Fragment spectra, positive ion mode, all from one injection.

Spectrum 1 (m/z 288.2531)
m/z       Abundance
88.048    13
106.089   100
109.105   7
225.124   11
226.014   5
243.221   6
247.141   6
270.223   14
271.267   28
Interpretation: Best ion formula, uncertain: C16H34NO3+. Some main peaks are unassigned, so the spectrum may be mixed. Eluted at 105 s.

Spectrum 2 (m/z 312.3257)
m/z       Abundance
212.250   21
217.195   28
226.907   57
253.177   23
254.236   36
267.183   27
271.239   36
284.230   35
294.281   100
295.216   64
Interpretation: Ion formula C20H42NO+; adduct and structure open. A better scan would help confirm this. Eluted at 108 s.

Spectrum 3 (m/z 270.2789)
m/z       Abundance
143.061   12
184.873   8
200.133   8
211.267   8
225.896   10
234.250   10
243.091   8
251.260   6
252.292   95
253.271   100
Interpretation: Best ion formula, uncertain: C17H36NO+. A better scan would help confirm this. Eluted at 111 s.

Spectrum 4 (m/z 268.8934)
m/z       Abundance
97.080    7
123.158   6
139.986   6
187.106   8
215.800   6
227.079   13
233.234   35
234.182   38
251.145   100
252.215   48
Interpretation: Reads as inorganic or metal-containing ion. A better scan would help confirm this. Confidence 0.76. Eluted at 112 s.

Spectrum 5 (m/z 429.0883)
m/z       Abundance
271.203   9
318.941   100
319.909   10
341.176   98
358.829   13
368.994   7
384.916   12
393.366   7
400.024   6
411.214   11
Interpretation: Reads as siloxane background ion. A better scan would help confirm this. Confidence 0.93. Eluted at 118 s.

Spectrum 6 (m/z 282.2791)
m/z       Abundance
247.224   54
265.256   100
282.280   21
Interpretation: Ion formula C18H36NO+; adduct and structure open. A better scan would help confirm this. Eluted at 121 s.

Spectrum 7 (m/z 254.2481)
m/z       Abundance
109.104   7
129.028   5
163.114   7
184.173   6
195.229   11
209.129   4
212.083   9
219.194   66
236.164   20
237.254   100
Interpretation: Ion formula C16H32NO+; adduct and structure open. A better scan would help confirm this. Some main peaks are unassigned, so the spectrum may be mixed. Eluted at 122 s.

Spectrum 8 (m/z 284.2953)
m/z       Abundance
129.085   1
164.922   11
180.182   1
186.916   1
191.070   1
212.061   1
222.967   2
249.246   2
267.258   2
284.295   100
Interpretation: Best ion formula, uncertain: C18H38NO+. Eluted at 128 s.

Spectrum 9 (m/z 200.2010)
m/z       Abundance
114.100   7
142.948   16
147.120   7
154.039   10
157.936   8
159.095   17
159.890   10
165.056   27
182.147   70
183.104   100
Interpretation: Best ion formula, uncertain: C12H26NO+. A better scan would help confirm this. Some main peaks are unassigned, so the spectrum may be mixed. Eluted at 130 s.

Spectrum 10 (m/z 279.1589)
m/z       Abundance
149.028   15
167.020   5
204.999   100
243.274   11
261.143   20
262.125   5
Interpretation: Best ion formula, uncertain: C16H23O4+. A better scan would help confirm this. Some main peaks are unassigned, so the spectrum may be mixed. Eluted at 133 s.

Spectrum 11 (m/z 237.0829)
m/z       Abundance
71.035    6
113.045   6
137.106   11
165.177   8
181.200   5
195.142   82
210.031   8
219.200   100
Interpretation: Probably not a sample metabolite as such: calcium adduct ion, CaC8H21O3S+. A better scan would help confirm this. Confidence 0.91. Eluted at 140 s.

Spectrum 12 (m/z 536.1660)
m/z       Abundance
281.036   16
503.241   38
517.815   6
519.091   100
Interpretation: Reads as siloxane background ion. A better scan would help confirm this. Confidence 0.88. Eluted at 144 s.

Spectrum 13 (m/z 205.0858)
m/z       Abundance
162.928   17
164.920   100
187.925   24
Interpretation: Reads as inorganic or metal-containing ion. Confidence 0.80. Eluted at 144 s.

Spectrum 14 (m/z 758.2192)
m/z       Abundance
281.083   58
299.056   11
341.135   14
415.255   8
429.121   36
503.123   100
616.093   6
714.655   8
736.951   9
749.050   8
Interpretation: Reads as siloxane background ion. A better scan would help confirm this. Confidence 0.93. Eluted at 146 s.

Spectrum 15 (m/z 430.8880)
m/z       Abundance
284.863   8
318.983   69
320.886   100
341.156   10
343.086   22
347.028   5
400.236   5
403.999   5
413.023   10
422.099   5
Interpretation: Reads as inorganic or metal-containing ion. A better scan would help confirm this. Confidence 0.78. Eluted at 149 s.

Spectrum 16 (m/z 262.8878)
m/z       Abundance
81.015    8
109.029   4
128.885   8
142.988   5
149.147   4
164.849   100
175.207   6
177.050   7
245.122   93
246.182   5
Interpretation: Reads as inorganic or metal-containing ion. A better scan would help confirm this. Confidence 0.75. Eluted at 152 s.

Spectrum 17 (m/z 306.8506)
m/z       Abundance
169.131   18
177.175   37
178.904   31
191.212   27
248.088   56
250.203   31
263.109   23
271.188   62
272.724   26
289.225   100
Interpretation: Reads as inorganic or metal-containing ion. A better scan would help confirm this. Confidence 0.78. Eluted at 153 s.

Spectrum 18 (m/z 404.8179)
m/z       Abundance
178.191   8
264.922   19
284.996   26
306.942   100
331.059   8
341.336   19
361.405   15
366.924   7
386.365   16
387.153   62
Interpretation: Reads as inorganic or metal-containing ion. A better scan would help confirm this. Confidence 0.78. Eluted at 159 s.

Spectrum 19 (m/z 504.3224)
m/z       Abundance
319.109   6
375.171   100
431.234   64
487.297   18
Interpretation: Best ion formula, uncertain: C29H47NO4P+. Confidence 0.59. Eluted at 167 s.
Annotated peaks: 487.297 C29H44O4P+ loss of NH3; 431.234 C25H36O4P+ loss of C4H11N; 375.171 C21H28O4P+; 319.109 C17H20O4P+
Possible structures for C29H43O4P [M+NH4]+ (probability): 0.47 CC(C)(C)c1cc2c(c(C(C)(C)C)c1)OP(=O)(O)Oc1c(cc(C(C)(C)C)cc1C(C)(C)C)C2; 0.53 none of these

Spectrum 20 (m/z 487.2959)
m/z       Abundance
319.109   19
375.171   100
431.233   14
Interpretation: [M+H]+ of C29H43O4P; best candidate, uncertain: CC(C)(C)c1cc2c(c(C(C)(C)C)c1)OP(=O)(O)Oc1c(cc(C(C)(C)C)cc1C(C)(C)C)C2. Class: Organic phosphoric acids and derivatives. Confidence 0.54. Eluted at 167 s.
Annotated peaks: 431.233 C25H36O4P+ loss of C4H8; 375.171 C21H28O4P+; 319.109 C17H20O4P+
Possible structures for C29H43O4P [M+H]+ (probability): 0.54 CC(C)(C)c1cc2c(c(C(C)(C)C)c1)OP(=O)(O)Oc1c(cc(C(C)(C)C)cc1C(C)(C)C)C2; 0.04 CC(C)(C)c1ccc2c(C(C)(C)C)c1Cc1c(C(C)(C)C)ccc(c1C(C)(C)C)OP(=O)(O)O2; 0.04 COP1(=O)Oc2c(cc(C(C)(C)C)cc2C(C)(C)C)-c2cc(C(C)(C)C)cc(C(C)(C)C)c2O1; 0.04 CC(C)(C)c1cc2c(c(C(C)(C)C)c1)Cc1c(cc(C(C)(C)C)cc1C(C)(C)C)OP(=O)(O)O2; 0.34 none of these

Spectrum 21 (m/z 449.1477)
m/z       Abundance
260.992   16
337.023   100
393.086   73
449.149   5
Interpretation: [M+H]+ of C19H30O8P2; best candidate, uncertain: CC(C)(C)c1ccc(OP2(=O)OCC3(COP(=O)(O)OC3)CO2)c(C(C)(C)C)c1. Confidence 0.52. Eluted at 168 s.
Annotated peaks: 449.149 C19H31O8P2+ precursor; 393.086 C15H23O8P2+ loss of C4H8; 337.023 C11H15O8P2+; 260.992 C5H11O8P2+
Possible structures for C19H30O8P2 [M+H]+ (probability): 0.52 CC(C)(C)c1ccc(OP2(=O)OCC3(COP(=O)(O)OC3)CO2)c(C(C)(C)C)c1; 0.48 none of these

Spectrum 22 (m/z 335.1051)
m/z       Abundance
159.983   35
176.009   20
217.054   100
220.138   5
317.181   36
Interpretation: Ion formula C16H19N2O4S+; adduct and structure open. A better scan would help confirm this. Eluted at 170 s.

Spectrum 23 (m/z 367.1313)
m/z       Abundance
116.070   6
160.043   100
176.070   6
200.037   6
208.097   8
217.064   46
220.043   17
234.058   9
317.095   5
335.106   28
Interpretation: [M+H]+ of C17H22N2O5S, probably COC(=O)C(NC(=O)Cc1ccccc1)C1NC(C(=O)O)C(C)(C)S1. Confidence 0.72. Eluted at 171 s.
Annotated peaks: 335.106 C16H19N2O4S+ loss of CH4O; 317.095 C16H17N2O3S+ loss of CH6O2; 234.058 C12H12NO2S+; 220.043 C11H10NO2S+; 208.097 C11H14NO3+; 200.037 C8H10NO3S+; 176.070 C10H10NO2+; 160.043 C6H10NO2S+; 116.070 C5H10NO2+
Possible structures for C17H22N2O5S [M+H]+ (probability): 0.72 COC(=O)C(NC(=O)Cc1ccccc1)C1NC(C(=O)O)C(C)(C)S1; 0.28 none of these

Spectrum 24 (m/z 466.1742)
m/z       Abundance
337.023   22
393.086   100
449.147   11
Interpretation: Best ion formula, uncertain: C19H34NO8P2+. Another ion of the same compound would help confirm this. Confidence 0.70. Eluted at 173 s.
Annotated peaks: 449.147 C19H31O8P2+ loss of NH3; 393.086 C15H23O8P2+ loss of C4H11N; 337.023 C11H15O8P2+

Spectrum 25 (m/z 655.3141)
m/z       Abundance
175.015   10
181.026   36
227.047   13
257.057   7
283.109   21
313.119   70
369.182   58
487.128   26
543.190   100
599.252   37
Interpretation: Ranked ion formulas (unconfirmed): C33H53O9P2+, score 0.26; C40H44N2NaO5+, score 0.26. Mass differences fit C4H8 to 599.252. Eluted at 174 s.

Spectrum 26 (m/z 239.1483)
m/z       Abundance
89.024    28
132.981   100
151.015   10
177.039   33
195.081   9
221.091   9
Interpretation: Ion formula C10H23O6+; adduct and structure open. A better scan would help confirm this. Some main peaks are unassigned, so the spectrum may be mixed. Eluted at 179 s.

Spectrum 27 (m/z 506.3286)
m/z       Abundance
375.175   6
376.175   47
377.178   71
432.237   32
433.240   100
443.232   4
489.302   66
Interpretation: Ranked ion formulas (unconfirmed): C29H48NO4S+, score 0.58; C23H49NNaO9+, score 0.15. If C29H48NO4S+: assigned ions: 489.302 C29H45O4S+, 433.240 C25H37O4S+, 377.178 C21H29O4S+. Mass differences fit NH3 to 489.302. Eluted at 183 s.

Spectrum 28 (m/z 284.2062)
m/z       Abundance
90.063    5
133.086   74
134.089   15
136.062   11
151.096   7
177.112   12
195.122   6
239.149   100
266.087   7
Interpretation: Mass differences fit C2H7N to 239.149. Eluted at 185 s.

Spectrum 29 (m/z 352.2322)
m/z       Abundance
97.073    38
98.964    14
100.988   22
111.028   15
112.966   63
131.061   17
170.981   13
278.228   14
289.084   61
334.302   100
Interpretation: Ion formula C16H34NO7+; adduct and structure open. A better scan would help confirm this. Some main peaks are unassigned, so the spectrum may be mixed. Eluted at 186 s.

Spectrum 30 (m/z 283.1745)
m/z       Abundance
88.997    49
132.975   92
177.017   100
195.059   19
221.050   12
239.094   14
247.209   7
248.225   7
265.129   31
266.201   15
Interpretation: Ion formula C12H27O7+; adduct and structure open. A better scan would help confirm this. Some main peaks are unassigned, so the spectrum may be mixed. Eluted at 187 s.

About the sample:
Organism or sample type: Homo sapiens
Instrument: LTQ Orbitrap Velos
Study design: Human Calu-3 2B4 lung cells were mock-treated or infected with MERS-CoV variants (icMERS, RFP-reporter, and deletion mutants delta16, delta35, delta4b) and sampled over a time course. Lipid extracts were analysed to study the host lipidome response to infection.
Treatment: MERS-CoV delta35 mutant infection
Method: lipidomics, positive mode
Time: 12 hours
Material: Calu-3 2B4 cells
Title: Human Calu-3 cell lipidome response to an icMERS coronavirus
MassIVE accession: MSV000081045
